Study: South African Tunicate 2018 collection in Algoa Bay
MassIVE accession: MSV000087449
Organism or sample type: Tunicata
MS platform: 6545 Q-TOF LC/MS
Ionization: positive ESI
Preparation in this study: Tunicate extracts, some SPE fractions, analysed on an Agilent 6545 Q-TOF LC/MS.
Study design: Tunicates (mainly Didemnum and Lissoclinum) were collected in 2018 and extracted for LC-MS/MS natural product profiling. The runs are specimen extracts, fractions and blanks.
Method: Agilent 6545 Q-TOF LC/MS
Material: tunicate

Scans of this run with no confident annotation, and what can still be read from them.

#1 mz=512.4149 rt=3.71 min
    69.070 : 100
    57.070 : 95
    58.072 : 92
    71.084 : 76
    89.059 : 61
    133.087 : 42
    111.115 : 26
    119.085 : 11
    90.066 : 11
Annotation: Peaks explained: 69.070 C5H9+, 57.070 C4H9+. [M+NH4]+ of C26H54O8; a weak lead is Dodecylheptaglycol, CCCCCCCCCCCCOCCOCCOCCOCCOCCOCCOCCO or something close to it. Estimated probability 0.54.
Chance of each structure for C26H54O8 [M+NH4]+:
Dodecylheptaglycol, CCCCCCCCCCCCOCCOCCOCCOCCOCCOCCOCCO (54%)
something else (46%)

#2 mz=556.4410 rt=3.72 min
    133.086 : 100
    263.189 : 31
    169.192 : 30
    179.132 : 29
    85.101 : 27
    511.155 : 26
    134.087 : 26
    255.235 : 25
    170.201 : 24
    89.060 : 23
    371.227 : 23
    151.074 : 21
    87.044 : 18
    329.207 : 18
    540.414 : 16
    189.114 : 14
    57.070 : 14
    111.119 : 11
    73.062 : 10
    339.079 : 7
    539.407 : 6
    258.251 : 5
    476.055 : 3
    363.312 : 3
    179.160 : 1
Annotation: Assigned ions: 133.086 C6H13O3+, 85.101 C6H13+. C28H62NO9+; most likely C28H58O9 as [M+NH4]+. No structure assigned.

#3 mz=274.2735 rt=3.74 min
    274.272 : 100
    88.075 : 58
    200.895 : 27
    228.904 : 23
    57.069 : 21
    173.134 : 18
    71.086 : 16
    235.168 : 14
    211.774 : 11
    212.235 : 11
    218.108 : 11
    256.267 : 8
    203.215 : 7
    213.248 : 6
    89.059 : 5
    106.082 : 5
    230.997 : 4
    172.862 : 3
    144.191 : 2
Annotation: Fragments: 88.075 C4H10NO+, 71.086 C5H11+. C16H36NO2+; most likely C16H35NO2 as [M+H]+. No structure assigned.
